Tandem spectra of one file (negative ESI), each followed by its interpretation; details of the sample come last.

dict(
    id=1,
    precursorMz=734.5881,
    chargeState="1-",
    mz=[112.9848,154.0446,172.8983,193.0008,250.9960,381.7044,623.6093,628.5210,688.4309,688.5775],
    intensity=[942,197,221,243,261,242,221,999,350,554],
    ion=["C2H2NaO4-","","","","","","","C38H71NNaO4-","","C41H79NNaO5-"]
)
Tentative composition C42H81NNaO7-. Another ion of the same compound would help confirm this. Eluted at 10.0 min. Energy setting: 35.

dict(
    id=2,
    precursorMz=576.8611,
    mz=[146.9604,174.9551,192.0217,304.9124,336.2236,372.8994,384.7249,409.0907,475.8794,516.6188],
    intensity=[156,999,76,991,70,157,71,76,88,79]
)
Reads as inorganic or metal-containing ion. Eluted at 10.0 min. Energy setting: 35.

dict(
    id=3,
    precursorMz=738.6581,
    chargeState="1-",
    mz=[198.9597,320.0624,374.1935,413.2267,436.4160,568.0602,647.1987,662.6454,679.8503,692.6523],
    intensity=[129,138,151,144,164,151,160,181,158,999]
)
Ion formula C45H88NO6-; adduct and structure open. Eluted at 10.1 min. Energy setting: 35.

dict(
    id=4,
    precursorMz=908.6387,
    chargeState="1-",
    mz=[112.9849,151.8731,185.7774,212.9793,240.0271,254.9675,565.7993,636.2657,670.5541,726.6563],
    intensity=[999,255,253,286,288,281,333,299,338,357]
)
Tentative composition C51H91NO10P-. Much of the strong signal is not assigned to this ion. Eluted at 10.1 min. Energy setting: 35.

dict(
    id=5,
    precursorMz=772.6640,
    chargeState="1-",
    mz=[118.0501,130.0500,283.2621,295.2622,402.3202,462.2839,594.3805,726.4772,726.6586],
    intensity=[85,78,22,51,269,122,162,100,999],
    ion=["C4H8NO3-","C5H8NO3-","","C19H35O2-","C22H44NO5-","","","","C44H88NO6-"]
)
Tentative composition C45H90NO8-. Likely class: Sphingolipids. Eluted at 10.1 min. Energy setting: 35.

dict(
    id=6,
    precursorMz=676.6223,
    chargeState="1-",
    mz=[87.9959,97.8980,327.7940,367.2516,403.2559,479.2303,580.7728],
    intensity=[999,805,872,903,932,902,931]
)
Tentative composition C43H82NO4-. A better scan would help confirm this. Much of the strong signal is not assigned to this ion. Eluted at 9.9 min. Energy setting: 35.

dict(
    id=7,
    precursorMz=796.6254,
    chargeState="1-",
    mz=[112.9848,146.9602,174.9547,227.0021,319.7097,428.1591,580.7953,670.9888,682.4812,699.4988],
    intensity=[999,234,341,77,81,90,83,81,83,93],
    ion=["C2H2NaO4-","","","","","","","","C36H69NNaO9-",""]
)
Tentative composition C44H87NNaO9-. Another ion of the same compound would help confirm this. Eluted at 9.9 min. Energy setting: 35.

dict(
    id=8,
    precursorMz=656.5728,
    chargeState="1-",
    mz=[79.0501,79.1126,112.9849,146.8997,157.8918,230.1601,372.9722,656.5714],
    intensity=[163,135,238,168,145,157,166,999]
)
Tentative composition C40H79ClNO3-. Another ion of the same compound would help confirm this. Much of the strong signal is not assigned to this ion. Eluted at 9.9 min. Energy setting: 35.

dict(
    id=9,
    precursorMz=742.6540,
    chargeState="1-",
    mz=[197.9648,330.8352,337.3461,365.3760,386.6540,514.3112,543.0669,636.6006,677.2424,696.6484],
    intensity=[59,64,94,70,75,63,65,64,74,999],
    ion=["","","C23H45O-","C25H49O-","","","","","","C43H86NO5-"]
)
Tentative composition C44H88NO7-. Eluted at 10.1 min. Energy setting: 35.

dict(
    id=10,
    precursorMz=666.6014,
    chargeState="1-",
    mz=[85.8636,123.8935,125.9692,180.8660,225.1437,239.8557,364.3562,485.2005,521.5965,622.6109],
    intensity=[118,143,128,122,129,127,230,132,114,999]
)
Reads as inorganic or metal-containing ion. Eluted at 10.1 min. Energy setting: 35.

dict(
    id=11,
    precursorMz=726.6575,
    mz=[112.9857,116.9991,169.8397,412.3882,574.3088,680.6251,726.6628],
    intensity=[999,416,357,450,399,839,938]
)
Tentative composition C44H88NO6-. A better scan would help confirm this. The spectrum may be mixed. Eluted at 10.1 min. Energy setting: 35.

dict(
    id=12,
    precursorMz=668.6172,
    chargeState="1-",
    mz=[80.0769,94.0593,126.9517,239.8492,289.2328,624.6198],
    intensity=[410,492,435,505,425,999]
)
Ion formula C41H82NO5-; adduct and structure open. A better scan would help confirm this. Much of the strong signal is not assigned to this ion. Eluted at 10.1 min. Energy setting: 35.

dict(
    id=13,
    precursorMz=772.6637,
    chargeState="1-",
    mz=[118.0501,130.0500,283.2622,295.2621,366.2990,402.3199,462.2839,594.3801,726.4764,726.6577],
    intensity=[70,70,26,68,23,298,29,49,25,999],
    ion=["C4H8NO3-","C5H8NO3-","","C19H35O2-","","C22H44NO5-","","","","C44H88NO6-"]
)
Tentative composition C45H90NO8-. Eluted at 10.0 min. Energy setting: 35.

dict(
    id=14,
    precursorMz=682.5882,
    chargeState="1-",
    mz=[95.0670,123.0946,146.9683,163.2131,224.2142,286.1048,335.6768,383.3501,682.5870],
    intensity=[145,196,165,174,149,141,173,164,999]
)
Tentative composition C42H81ClNO3-. Another ion of the same compound would help confirm this. Eluted at 10.0 min. Energy setting: 35.

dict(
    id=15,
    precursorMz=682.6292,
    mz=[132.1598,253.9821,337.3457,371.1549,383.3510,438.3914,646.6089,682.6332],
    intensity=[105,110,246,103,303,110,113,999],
    ion=["","","C23H45O-","","C24H47O3-","C27H52NO3-","C42H80NO3-","C42H84NO5- precursor"]
)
Ion formula C42H84NO5-; adduct and structure open. Likely class: Sphingolipids. A better scan would help confirm this. The spectrum may be mixed. Eluted at 9.9 min. Energy setting: 35.

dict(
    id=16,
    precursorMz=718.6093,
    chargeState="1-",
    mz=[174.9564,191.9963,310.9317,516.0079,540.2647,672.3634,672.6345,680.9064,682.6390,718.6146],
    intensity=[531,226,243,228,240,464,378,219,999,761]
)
Tentative composition C42H85ClNO5-. Another ion of the same compound would help confirm this. Much of the strong signal is not assigned to this ion. The spectrum may be mixed. Eluted at 10.0 min. Energy setting: 35.

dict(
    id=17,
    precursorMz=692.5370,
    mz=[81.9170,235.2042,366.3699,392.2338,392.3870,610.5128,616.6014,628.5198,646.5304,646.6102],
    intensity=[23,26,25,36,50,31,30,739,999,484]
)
Reads as inorganic or metal-containing ion. The spectrum may be mixed. Eluted at 10.1 min. Energy setting: 35.

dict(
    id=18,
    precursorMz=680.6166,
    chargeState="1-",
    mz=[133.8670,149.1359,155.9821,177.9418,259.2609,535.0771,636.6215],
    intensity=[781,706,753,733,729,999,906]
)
Ion formula C42H82NO5-; adduct and structure open. A better scan would help confirm this. Much of the strong signal is not assigned to this ion. Eluted at 10.1 min. Energy setting: 35.

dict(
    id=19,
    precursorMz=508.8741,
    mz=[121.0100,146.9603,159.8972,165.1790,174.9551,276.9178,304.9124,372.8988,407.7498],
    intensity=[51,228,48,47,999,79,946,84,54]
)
Reads as inorganic or metal-containing ion. The spectrum may be mixed. Eluted at 10.0 min. Energy setting: 35.

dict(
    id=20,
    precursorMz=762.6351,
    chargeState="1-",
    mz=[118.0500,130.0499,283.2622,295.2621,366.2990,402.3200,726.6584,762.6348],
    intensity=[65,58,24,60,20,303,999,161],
    ion=["C4H8NO3-","C5H8NO3-","","C19H35O2-","","C22H44NO5-","C44H88NO6-","C44H89ClNO6- precursor"]
)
Tentatively the lipid Cer 44:0;O5 (C44H89NO6, [M+Cl]-). Eluted at 10.0 min. Energy setting: 35.

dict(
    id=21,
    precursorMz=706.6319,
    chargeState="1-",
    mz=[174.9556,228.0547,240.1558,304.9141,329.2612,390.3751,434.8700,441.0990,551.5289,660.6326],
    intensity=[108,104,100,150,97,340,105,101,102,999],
    ion=["","","","","","C26H48NO-","","","","C43H82NO3-"]
)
Likely formula C43H83NO3 ([M+HCOO]-, ion C44H84NO5-). Eluted at 10.0 min. Energy setting: 35.

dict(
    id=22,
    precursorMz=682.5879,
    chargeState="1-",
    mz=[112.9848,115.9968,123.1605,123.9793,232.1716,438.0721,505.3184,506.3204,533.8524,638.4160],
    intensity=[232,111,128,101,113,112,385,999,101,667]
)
Tentative composition C42H81ClNO3-. Another ion of the same compound would help confirm this. Much of the strong signal is not assigned to this ion. Eluted at 10.0 min. Energy setting: 35.

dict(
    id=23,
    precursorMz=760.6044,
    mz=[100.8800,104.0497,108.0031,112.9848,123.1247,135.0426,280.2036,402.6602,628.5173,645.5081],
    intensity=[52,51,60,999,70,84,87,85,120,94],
    ion=["","C7H6N-","","C2F3O2-","","C6H6F3-","","","","C38H68F3O4-"]
)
Tentatively the lipid Cer 42:2;O2 (C42H81NO3, [M+CF3COO]-). Another ion of the same compound would help confirm this. Eluted at 10.0 min. Energy setting: 35.

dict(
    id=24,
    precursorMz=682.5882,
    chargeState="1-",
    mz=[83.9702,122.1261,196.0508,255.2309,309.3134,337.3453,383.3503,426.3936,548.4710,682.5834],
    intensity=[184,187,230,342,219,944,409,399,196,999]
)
Unknown. Eluted at 9.9 min. Energy setting: 35.

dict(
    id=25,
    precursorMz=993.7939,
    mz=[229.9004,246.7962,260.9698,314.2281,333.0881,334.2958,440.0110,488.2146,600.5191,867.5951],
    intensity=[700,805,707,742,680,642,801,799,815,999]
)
Tentative composition C66H105O6-. A better scan would help confirm this. Much of the strong signal is not assigned to this ion. Eluted at 10.0 min. Energy setting: 35.

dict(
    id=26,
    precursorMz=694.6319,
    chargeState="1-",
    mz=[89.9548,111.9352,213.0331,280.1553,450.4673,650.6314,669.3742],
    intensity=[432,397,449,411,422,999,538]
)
Ion formula C43H84NO5-; adduct and structure open. A better scan would help confirm this. Much of the strong signal is not assigned to this ion. Eluted at 10.1 min. Energy setting: 35.

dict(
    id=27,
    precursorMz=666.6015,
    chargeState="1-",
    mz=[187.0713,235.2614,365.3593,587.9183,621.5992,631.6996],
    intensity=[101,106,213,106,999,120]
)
Reads as inorganic or metal-containing ion. Eluted at 10.0 min. Energy setting: 35.

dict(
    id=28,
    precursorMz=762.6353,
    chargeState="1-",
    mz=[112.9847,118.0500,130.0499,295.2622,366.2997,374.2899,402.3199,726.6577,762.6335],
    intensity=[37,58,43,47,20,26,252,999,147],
    ion=["","C4H8NO3-","C5H8NO3-","C19H35O2-","","","C22H44NO5-","C44H88NO6-","C44H89ClNO6- precursor"]
)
Tentatively the lipid Cer 44:0;O5 (C44H89NO6, [M+Cl]-). Eluted at 10.1 min. Energy setting: 35.

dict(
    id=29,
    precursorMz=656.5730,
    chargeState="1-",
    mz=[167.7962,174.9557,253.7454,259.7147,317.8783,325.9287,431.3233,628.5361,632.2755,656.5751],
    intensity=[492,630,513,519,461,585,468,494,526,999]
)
Reads as inorganic or metal-containing ion. Eluted at 10.0 min. Energy setting: 35.

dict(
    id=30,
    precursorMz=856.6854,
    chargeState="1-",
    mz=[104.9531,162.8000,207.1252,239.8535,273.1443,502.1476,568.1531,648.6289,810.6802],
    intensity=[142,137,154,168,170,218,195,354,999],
    ion=["","","","","","","","C42H82NO3-","C48H92NO8-"]
)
Tentative composition C49H94NO10-. Eluted at 9.9 min. Energy setting: 35.

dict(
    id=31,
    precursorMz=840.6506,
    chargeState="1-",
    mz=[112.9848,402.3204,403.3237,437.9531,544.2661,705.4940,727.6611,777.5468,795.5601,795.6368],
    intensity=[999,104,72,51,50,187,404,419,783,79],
    ion=["C2H2NaO4-","C22H44NO5-","","","","","","","","C45H88NaO9-"]
)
Tentative composition C46H91NNaO10-. Another ion of the same compound would help confirm this. Eluted at 10.0 min. Energy setting: 35.

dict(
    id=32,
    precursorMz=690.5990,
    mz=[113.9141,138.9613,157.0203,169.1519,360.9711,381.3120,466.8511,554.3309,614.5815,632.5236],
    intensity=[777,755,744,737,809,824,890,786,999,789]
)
Reads as inorganic or metal-containing ion. Eluted at 9.9 min. Energy setting: 35.

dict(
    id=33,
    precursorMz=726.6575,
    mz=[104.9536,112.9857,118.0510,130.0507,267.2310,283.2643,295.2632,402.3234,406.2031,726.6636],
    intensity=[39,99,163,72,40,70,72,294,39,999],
    ion=["","","C4H8NO3-","C5H8NO3-","C17H31O2-","C18H35O2-","C19H35O2-","C22H44NO5-","","C44H88NO6- precursor"]
)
Likely the lipid Cer 44:0;O5 (C44H89NO6, [M-H]-). Another ion of the same compound would help confirm this. Eluted at 9.9 min. Energy setting: 35.

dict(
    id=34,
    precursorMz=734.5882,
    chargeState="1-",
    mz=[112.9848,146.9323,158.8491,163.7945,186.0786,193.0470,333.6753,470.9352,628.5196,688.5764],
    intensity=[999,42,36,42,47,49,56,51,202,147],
    ion=["C2H2NaO4-","","","","","C8H10NaO4-","","","",""]
)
Tentative composition C42H81NNaO7-. Another ion of the same compound would help confirm this. Eluted at 9.9 min. Energy setting: 35.

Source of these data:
Source: Homo sapiens
Mass spectrometer: Obitrap ID-X Tribrid
Time: 834 days post-mortem
Clinical group: deceased body donor
Decomposition stage: Skeletonised
Material: tibial bone
Method: HILIC, negative ESI, metabolomics
Study: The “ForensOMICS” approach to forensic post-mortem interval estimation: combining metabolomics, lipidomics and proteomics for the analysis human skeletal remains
